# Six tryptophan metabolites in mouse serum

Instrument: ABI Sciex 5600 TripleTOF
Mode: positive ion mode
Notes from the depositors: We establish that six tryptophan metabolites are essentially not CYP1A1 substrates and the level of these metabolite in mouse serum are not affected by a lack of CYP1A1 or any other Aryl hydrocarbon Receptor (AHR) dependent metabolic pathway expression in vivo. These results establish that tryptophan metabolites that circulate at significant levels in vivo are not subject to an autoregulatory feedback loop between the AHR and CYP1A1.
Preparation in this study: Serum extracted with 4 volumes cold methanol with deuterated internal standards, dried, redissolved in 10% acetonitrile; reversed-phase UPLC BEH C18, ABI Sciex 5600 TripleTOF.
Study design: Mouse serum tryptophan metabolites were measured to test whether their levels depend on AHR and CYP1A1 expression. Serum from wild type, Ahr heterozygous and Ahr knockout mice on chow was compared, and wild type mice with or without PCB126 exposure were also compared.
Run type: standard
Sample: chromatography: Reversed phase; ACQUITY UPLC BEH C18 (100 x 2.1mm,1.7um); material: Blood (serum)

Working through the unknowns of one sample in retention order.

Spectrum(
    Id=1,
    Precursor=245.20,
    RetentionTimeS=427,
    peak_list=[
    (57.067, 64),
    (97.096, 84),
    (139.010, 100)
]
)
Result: Likely inorganic or metal-containing ion. A better scan would help confirm this. (p = 0.78)

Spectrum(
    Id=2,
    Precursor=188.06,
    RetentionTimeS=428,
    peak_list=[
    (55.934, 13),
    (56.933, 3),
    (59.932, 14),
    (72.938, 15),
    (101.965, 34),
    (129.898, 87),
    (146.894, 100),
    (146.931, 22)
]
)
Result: Likely inorganic or metal-containing ion. (p = 0.80)

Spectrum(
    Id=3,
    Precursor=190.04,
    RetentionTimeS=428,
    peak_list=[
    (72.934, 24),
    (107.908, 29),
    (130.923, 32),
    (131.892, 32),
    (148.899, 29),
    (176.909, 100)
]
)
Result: Likely inorganic or metal-containing ion. A better scan would help confirm this. (p = 0.78)

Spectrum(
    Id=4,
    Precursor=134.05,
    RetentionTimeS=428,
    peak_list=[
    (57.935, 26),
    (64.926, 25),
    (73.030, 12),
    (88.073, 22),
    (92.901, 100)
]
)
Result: Likely inorganic or metal-containing ion. A better scan would help confirm this. (p = 0.78)

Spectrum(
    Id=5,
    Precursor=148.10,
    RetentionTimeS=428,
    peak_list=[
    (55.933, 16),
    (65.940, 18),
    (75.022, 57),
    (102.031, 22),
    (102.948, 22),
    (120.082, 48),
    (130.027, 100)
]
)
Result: Likely inorganic or metal-containing ion. A better scan would help confirm this. (p = 0.78)

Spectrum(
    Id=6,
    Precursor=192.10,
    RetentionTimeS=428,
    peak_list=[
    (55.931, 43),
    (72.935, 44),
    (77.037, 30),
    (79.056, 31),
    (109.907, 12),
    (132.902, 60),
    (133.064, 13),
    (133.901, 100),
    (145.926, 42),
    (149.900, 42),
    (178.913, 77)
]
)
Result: Likely inorganic or metal-containing ion. A better scan would help confirm this. (p = 0.78)

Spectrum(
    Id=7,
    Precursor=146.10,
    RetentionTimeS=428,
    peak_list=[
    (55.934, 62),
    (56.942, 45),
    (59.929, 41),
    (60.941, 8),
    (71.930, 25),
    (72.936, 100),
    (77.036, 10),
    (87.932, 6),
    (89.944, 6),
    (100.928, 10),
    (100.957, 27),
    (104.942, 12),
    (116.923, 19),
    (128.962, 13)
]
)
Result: Likely inorganic or metal-containing ion. (p = 0.80)

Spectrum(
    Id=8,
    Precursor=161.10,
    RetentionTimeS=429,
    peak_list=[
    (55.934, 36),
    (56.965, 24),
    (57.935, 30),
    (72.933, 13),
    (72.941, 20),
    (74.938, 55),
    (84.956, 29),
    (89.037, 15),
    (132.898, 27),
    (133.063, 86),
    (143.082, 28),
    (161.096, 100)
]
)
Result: Likely inorganic or metal-containing ion. A better scan would help confirm this. (p = 0.78)
